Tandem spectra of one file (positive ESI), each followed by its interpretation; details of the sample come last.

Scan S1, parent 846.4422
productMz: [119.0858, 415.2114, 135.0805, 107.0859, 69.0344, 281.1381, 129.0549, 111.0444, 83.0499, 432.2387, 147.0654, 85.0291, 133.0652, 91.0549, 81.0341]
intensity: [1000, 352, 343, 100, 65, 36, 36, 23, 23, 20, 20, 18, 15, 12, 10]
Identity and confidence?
By mass alone: 119.0858 C9H11+, 107.0859 C8H11+, 69.0344 C4H5O+. It comes off at 234 s.

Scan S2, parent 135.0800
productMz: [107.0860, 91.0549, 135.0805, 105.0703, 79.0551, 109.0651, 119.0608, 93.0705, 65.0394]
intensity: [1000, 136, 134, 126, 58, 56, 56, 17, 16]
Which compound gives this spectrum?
Likely formula C9H10O ([M+H]+, ion C9H11O+). Confidence 0.88. It comes off at 235 s.
Annotated peaks: m/z 79.0551 C6H7+ (C3H4O lost) | m/z 91.0549 C7H7+ (C2H4O lost) | m/z 105.0703 C8H9+ (CH2O lost) | m/z 107.0860 C8H11+ (CO lost) | m/z 109.0651 C7H9O+ (C2H2 lost) | m/z 135.0805 precursor
Possible structures for C9H10O [M+H]+ (probability): 3,4-Dimethylbenzaldehyde, Cc1ccc(C=O)cc1C, p=0.15 | 2,4-Dimethylbenzaldehyde, Cc1ccc(C=O)c(C)c1, p=0.07 | 3,5-Dimethylbenzaldehyde, Cc1cc(C)cc(C=O)c1, p=0.04 | other, p=0.74

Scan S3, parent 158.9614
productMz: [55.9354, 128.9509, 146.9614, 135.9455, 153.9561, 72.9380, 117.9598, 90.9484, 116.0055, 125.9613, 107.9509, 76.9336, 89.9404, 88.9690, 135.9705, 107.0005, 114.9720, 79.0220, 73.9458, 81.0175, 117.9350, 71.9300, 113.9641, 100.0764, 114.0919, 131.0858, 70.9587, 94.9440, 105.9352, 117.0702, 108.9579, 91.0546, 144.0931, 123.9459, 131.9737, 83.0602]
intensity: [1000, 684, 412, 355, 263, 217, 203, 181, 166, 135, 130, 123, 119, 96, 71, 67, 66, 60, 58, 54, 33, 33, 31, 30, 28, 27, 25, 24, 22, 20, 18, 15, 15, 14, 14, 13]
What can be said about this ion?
Likely inorganic or metal-containing ion. Confidence 0.80. It comes off at 237 s.

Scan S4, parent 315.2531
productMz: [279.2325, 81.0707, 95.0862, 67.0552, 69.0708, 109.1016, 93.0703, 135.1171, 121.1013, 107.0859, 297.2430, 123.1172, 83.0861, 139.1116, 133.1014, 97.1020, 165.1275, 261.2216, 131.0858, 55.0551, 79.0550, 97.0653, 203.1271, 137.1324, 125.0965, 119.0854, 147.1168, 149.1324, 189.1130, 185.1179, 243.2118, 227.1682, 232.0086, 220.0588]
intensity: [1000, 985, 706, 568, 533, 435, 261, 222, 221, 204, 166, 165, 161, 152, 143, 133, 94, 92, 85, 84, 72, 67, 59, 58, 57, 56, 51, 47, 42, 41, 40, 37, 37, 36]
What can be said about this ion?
Tentatively the lipid FA 18:1;O2 (C18H34O4, [M+H]+). Confidence 0.54. It comes off at 240 s.
Annotated peaks: m/z 55.0551 C4H7+ | m/z 67.0552 C5H7+ | m/z 69.0708 C5H9+ | m/z 79.0550 C6H7+ | m/z 81.0707 C6H9+ | m/z 83.0861 C6H11+ | m/z 93.0703 C7H9+ | m/z 95.0862 C7H11+ | m/z 97.0653 C6H9O+ | m/z 97.1020 C7H13+ | m/z 107.0859 C8H11+ | m/z 109.1016 C8H13+ | m/z 119.0854 C9H11+ (C9H24O4 lost) | m/z 123.1172 C9H15+ (C9H20O4 lost) | m/z 125.0965 C8H13O+ (C10H22O3 lost) | m/z 131.0858 C10H11+ (C8H24O4 lost) | m/z 133.1014 C10H13+ (C8H22O4 lost) | m/z 135.1171 C10H15+ (C8H20O4 lost) | m/z 137.1324 C10H17+ (C8H18O4 lost) | m/z 139.1116 C9H15O+ (C9H20O3 lost) | m/z 147.1168 C11H15+ (C7H20O4 lost) | m/z 149.1324 C11H17+ (C7H18O4 lost) | m/z 165.1275 C11H17O+ (C7H18O3 lost) | m/z 185.1179 C10H17O3+ (C8H18O lost) | m/z 189.1130 C9H17O4+ (C9H18 lost) | m/z 243.2118 C18H27+ (H8O4 lost) | m/z 261.2216 C18H29O+ (3 H2O lost) | m/z 279.2325 C18H31O2+ (2 H2O lost) | m/z 297.2430 C18H33O3+ (H2O lost)

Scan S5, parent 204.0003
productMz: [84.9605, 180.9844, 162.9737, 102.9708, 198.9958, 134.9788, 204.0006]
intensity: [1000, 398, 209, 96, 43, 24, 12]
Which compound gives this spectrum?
Likely inorganic or metal-containing ion. Confidence 0.80. It comes off at 248 s.

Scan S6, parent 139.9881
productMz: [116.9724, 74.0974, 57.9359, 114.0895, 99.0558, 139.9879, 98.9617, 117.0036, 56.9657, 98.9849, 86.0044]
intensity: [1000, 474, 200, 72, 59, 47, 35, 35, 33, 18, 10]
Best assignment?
Likely inorganic or metal-containing ion. This scan alone may not settle the call. Confidence 0.78. It comes off at 250 s.

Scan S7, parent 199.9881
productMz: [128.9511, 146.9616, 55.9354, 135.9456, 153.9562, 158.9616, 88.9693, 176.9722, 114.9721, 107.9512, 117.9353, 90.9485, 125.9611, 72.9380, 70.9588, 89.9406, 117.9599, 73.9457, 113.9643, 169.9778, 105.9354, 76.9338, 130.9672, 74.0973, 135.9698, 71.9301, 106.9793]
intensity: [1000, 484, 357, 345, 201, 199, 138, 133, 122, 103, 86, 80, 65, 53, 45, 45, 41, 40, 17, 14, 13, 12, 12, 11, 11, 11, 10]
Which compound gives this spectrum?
Likely inorganic or metal-containing ion. Confidence 0.80. It comes off at 250 s.

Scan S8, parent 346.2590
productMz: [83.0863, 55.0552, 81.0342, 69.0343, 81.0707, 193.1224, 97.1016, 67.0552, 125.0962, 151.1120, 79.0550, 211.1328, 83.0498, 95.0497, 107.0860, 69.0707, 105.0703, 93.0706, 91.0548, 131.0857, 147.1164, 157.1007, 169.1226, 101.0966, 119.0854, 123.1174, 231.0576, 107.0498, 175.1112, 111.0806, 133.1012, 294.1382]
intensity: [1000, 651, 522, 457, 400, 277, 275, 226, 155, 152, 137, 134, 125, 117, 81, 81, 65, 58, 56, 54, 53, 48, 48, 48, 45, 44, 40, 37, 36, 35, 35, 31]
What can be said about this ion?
Likely formula C18H32O5 ([M+NH4]+, ion C18H36NO5+). Confidence 0.86. It comes off at 250 s.
Annotated peaks: m/z 55.0552 C4H7+ | m/z 67.0552 C5H7+ | m/z 69.0343 C4H5O+ | m/z 69.0707 C5H9+ | m/z 79.0550 C6H7+ | m/z 81.0342 C5H5O+ | m/z 81.0707 C6H9+ | m/z 83.0498 C5H7O+ | m/z 83.0863 C6H11+ | m/z 91.0548 C7H7+ | m/z 93.0706 C7H9+ | m/z 95.0497 C6H7O+ | m/z 97.1016 C7H13+ | m/z 101.0966 C6H13O+ | m/z 105.0703 C8H9+ | m/z 107.0860 C8H11+ | m/z 119.0854 C9H11+ | m/z 123.1174 C9H15+ | m/z 125.0962 C8H13O+ | m/z 131.0857 C10H11+ | m/z 151.1120 C10H15O+ (C8H21NO4 lost) | m/z 169.1226 C10H17O2+ (C8H19NO3 lost)

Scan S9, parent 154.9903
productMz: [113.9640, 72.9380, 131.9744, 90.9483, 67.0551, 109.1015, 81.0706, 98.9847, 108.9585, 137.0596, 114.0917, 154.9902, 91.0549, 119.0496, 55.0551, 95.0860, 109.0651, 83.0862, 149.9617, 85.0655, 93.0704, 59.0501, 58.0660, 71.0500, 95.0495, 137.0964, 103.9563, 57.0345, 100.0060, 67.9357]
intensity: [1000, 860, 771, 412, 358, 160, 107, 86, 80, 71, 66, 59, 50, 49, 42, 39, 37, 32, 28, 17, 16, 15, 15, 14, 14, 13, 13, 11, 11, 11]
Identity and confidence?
Probably not a sample metabolite as such: iron adduct ion, FeC4H7N2O+. Confidence 0.95. It comes off at 254 s.

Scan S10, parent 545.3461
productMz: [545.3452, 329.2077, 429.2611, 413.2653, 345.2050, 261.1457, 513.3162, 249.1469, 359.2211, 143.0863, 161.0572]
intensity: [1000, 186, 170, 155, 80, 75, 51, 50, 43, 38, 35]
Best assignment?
Likely formula C30H50O7 ([M+Na]+, ion C30H50NaO7+). Confidence 0.76. It comes off at 256 s.
Annotated peaks: m/z 143.0863 C11H11+ | m/z 161.0572 C8H10NaO2+ | m/z 249.1469 C13H22NaO3+ | m/z 261.1457 C14H22NaO3+ | m/z 345.2050 C19H30NaO4+ | m/z 429.2611 C24H38NaO5+ (C6H12O2 lost) | m/z 545.3452 precursor

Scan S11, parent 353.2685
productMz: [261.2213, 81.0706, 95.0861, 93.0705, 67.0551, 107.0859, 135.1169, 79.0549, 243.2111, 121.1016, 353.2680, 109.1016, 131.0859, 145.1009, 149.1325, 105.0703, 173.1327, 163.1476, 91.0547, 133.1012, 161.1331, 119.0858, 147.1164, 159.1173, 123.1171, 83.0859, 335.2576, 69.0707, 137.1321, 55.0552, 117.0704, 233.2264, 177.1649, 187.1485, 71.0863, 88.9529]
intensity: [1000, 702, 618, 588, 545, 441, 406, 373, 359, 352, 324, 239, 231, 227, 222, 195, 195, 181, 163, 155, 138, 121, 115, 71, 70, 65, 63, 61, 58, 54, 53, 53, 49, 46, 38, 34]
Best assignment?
Tentatively the lipid MG 18:3 (C21H36O4, [M+H]+). Confidence 0.51. It comes off at 257 s.
Annotated peaks: m/z 55.0552 C4H7+ | m/z 67.0551 C5H7+ | m/z 69.0707 C5H9+ | m/z 79.0549 C6H7+ | m/z 81.0706 C6H9+ | m/z 83.0859 C6H11+ | m/z 91.0547 C7H7+ | m/z 93.0705 C7H9+ | m/z 95.0861 C7H11+ | m/z 105.0703 C8H9+ | m/z 107.0859 C8H11+ | m/z 109.1016 C8H13+ | m/z 117.0704 C9H9+ | m/z 119.0858 C9H11+ | m/z 123.1171 C9H15+ | m/z 131.0859 C10H11+ | m/z 133.1012 C10H13+ | m/z 135.1169 C10H15+ | m/z 137.1321 C10H17+ | m/z 145.1009 C11H13+ | m/z 149.1325 C11H17+ | m/z 159.1173 C12H15+ (C9H22O4 lost) | m/z 161.1331 C12H17+ (C9H20O4 lost) | m/z 173.1327 C13H17+ (C8H20O4 lost) | m/z 177.1649 C13H21+ (C8H16O4 lost) | m/z 187.1485 C14H19+ (C7H18O4 lost) | m/z 233.2264 C17H29+ (C4H8O4 lost) | m/z 243.2111 C18H27+ (C3H10O4 lost) | m/z 261.2213 C18H29O+ (C3H8O3 lost) | m/z 335.2576 C21H35O3+ (H2O lost) | m/z 353.2680 precursor

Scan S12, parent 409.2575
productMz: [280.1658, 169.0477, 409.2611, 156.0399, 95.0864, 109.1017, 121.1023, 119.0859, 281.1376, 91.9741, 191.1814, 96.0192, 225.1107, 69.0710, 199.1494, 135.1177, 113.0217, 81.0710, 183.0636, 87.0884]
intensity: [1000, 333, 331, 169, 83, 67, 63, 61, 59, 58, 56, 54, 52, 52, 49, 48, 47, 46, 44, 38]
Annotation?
Tentative composition C21H38NaO6+. Confidence 0.60. It comes off at 263 s.
Annotated peaks: m/z 69.0710 C5H9+ | m/z 81.0710 C6H9+ | m/z 95.0864 C7H11+ | m/z 109.1017 C8H13+ | m/z 113.0217 C3H6NaO3+ | m/z 119.0859 C9H11+ | m/z 135.1177 C10H15+ | m/z 169.0477 C6H10NaO4+ | m/z 183.0636 C7H12NaO4+ | m/z 199.1494 C15H19+ | m/z 225.1107 C10H18NaO4+ (C11H20O2 lost) | m/z 281.1376 C13H22NaO5+ (C8H16O lost) | m/z 409.2611 precursor

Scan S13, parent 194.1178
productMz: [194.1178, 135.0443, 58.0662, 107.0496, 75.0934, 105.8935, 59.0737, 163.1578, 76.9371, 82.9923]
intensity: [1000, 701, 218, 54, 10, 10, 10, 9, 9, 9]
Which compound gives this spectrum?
Likely formula C11H16NO2 ([M]+, ion C11H16NO2+). Confidence 0.88. It comes off at 269 s.
Annotated peaks: m/z 58.0662 C3H8N+ (C8H8O2 lost) | m/z 107.0496 C7H7O+ (C4H9NO lost) | m/z 135.0443 C8H7O2+ (C3H9N lost) | m/z 194.1178 precursor
Possible structures for C11H16NO2 [M]+ (probability): (4-carboxyphenyl)methyl-trimethylazanium, C[N+](C)(C)Cc1ccc(C(=O)O)cc1, p=0.57 | (3-carboxyphenyl)methyl-trimethylazanium, C[N+](C)(C)Cc1cccc(C(=O)O)c1, p=0.06 | other, p=0.37

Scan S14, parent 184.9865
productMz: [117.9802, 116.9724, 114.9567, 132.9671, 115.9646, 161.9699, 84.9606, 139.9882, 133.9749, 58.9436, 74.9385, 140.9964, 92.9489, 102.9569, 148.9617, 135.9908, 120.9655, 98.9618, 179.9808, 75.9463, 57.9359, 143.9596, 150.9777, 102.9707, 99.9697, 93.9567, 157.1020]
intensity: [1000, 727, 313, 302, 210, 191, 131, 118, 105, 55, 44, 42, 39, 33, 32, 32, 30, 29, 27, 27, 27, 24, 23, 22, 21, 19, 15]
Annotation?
Likely inorganic or metal-containing ion. Confidence 0.80. It comes off at 272 s.

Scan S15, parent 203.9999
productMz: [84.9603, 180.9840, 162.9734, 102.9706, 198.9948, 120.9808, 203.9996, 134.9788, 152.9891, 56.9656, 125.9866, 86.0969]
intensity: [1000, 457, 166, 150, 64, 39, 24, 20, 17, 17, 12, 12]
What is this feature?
Likely inorganic or metal-containing ion. Confidence 0.80. It comes off at 273 s.

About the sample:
Sample origin: Bruguiera cylindrica
MS platform: Q Exactive
Preparation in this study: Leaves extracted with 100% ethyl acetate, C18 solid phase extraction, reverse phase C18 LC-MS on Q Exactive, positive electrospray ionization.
Extract: ethyl acetate (100%)
Method: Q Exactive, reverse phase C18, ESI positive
Material: leaves
Data set: sdiv ecometabolomics toydataset
Accession: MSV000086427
